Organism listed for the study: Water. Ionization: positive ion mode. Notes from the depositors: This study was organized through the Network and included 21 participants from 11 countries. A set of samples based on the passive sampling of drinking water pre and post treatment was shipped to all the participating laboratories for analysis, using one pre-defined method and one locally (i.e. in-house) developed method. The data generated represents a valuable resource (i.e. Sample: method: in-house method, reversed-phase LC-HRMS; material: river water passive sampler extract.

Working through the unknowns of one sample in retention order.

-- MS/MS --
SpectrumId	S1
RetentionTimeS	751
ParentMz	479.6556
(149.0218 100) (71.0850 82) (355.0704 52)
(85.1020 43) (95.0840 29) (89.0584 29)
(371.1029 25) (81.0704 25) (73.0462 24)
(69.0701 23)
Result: Small ions: 81.0704 C6H9+, 69.0701 C5H9+.

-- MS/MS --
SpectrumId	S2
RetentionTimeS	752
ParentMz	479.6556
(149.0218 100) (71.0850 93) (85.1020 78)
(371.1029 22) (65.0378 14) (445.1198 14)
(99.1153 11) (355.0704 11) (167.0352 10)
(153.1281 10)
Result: Reads as siloxane background ion. A better scan would help confirm this.

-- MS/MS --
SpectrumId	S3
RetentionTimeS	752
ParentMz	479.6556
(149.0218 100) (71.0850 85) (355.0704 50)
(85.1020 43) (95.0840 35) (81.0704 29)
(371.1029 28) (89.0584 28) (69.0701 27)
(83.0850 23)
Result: Small ions: 81.0704 C6H9+, 69.0701 C5H9+.

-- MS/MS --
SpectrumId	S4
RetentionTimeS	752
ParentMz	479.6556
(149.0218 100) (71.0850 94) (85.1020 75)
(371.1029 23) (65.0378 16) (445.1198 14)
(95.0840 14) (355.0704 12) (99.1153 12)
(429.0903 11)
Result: Reads as siloxane background ion. A better scan would help confirm this.

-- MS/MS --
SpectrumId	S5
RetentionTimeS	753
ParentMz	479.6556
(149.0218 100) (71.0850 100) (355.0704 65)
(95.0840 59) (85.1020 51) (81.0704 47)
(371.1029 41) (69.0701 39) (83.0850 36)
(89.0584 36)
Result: Small ions: 81.0704 C6H9+, 69.0701 C5H9+.

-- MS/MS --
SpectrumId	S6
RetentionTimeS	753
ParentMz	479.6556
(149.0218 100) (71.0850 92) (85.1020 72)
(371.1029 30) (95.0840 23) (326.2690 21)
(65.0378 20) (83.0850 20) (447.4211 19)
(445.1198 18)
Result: Reads as siloxane background ion. A better scan would help confirm this.

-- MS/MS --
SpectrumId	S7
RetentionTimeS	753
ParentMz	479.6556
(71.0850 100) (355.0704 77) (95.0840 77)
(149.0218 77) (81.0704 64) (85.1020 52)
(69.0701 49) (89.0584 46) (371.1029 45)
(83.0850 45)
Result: Small ions: 81.0704 C6H9+, 69.0701 C5H9+.

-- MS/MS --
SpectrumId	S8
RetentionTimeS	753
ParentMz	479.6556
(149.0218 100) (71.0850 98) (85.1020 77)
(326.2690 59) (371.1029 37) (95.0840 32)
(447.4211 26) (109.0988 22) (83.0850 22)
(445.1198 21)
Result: Reads as siloxane background ion. A better scan would help confirm this.

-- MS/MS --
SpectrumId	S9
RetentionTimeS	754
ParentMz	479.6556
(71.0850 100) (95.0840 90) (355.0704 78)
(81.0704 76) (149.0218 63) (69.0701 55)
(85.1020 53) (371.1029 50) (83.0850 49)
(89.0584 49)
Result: Small ions: 81.0704 C6H9+, 69.0701 C5H9+.

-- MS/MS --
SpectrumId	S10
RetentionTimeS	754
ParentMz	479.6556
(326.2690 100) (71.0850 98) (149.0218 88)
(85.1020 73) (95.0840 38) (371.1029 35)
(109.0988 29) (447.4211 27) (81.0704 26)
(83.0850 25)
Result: Reads as siloxane background ion. A better scan would help confirm this.

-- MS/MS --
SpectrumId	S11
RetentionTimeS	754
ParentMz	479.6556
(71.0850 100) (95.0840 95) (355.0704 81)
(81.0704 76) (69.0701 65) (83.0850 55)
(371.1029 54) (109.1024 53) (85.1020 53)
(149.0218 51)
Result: Small ions: 81.0704 C6H9+, 69.0701 C5H9+.

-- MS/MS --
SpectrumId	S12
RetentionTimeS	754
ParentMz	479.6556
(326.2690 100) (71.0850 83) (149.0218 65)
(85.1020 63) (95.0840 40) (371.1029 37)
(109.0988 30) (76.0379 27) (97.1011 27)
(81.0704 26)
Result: Reads as siloxane background ion. A better scan would help confirm this.

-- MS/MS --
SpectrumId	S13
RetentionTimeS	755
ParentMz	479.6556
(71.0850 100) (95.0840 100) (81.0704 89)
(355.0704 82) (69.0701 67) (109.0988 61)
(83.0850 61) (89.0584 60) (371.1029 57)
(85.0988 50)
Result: Small ions: 81.0704 C6H9+, 69.0701 C5H9+.

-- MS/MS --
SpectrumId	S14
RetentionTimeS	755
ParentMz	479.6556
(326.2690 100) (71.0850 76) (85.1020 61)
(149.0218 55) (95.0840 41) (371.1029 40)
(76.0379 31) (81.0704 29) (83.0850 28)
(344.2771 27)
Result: Reads as siloxane background ion. A better scan would help confirm this.

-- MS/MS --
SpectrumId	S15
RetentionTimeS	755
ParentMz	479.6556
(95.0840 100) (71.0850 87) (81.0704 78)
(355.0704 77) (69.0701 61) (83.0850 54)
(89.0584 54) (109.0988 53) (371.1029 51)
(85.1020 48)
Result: Small ions: 81.0704 C6H9+, 69.0701 C5H9+.

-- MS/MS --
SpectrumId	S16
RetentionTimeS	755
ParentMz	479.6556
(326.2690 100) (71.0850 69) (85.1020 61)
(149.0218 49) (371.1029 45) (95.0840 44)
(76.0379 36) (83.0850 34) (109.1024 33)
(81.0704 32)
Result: Reads as siloxane background ion. A better scan would help confirm this.

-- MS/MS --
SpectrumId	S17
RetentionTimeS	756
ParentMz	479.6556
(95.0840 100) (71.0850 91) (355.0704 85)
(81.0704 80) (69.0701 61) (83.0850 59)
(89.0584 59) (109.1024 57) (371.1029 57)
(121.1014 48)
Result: Small ions: 121.1014 C9H13+, 81.0704 C6H9+, 69.0701 C5H9+.

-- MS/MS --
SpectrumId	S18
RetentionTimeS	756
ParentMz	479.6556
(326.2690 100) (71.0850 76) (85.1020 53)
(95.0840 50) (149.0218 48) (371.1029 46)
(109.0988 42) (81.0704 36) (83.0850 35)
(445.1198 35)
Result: Reads as siloxane background ion. A better scan would help confirm this.

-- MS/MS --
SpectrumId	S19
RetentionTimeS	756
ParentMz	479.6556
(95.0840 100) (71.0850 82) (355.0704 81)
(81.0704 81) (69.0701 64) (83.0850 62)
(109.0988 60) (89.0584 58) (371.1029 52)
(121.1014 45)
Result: Small ions: 121.1014 C9H13+, 81.0704 C6H9+, 69.0701 C5H9+.

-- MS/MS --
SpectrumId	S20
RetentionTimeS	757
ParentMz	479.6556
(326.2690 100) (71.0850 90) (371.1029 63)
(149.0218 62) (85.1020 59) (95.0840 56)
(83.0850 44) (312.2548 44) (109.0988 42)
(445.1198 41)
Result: Reads as siloxane background ion. A better scan would help confirm this.

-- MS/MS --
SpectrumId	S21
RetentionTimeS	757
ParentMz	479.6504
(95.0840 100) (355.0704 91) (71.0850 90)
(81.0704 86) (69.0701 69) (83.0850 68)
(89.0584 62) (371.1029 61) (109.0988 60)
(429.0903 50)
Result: Small ions: 81.0704 C6H9+, 69.0701 C5H9+.

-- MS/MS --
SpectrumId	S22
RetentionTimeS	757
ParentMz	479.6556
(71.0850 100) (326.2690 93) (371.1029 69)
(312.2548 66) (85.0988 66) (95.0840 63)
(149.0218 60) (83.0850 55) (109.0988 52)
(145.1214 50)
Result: Reads as siloxane background ion. A better scan would help confirm this.

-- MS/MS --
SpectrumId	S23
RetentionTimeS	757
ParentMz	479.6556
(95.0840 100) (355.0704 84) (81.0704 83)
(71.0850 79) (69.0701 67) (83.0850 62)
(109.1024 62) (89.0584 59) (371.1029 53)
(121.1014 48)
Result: Small ions: 121.1014 C9H13+, 81.0704 C6H9+, 69.0701 C5H9+.

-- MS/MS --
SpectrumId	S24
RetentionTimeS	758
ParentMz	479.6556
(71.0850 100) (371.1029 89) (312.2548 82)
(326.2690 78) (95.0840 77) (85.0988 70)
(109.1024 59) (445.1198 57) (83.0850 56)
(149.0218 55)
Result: Reads as siloxane background ion. A better scan would help confirm this.

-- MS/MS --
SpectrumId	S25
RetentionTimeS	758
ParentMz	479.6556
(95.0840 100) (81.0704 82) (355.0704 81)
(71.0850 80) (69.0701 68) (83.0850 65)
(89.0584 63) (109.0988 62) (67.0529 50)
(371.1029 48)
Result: Small ions: 81.0704 C6H9+, 69.0701 C5H9+.

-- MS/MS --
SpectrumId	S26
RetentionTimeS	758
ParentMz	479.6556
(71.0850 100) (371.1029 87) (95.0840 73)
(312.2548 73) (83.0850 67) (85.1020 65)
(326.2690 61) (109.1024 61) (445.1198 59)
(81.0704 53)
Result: Reads as siloxane background ion. A better scan would help confirm this.

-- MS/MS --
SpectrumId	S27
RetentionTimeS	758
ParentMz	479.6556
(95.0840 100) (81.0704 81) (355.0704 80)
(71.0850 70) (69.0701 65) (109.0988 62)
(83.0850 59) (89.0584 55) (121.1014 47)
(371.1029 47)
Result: Small ions: 121.1014 C9H13+, 81.0704 C6H9+, 69.0701 C5H9+.

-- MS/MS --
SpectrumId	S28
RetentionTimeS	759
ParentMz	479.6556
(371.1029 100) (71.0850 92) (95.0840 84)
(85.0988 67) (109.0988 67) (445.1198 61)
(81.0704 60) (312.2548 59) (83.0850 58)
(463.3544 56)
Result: Reads as siloxane background ion. A better scan would help confirm this.

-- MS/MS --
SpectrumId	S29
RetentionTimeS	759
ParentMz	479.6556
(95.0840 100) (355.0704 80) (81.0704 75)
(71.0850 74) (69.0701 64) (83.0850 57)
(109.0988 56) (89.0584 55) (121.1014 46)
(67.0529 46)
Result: Small ions: 121.1014 C9H13+, 81.0704 C6H9+, 69.0701 C5H9+.

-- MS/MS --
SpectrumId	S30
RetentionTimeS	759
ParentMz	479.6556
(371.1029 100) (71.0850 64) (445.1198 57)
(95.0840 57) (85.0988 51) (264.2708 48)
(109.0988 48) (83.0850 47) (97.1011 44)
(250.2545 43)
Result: Reads as siloxane background ion. A better scan would help confirm this.
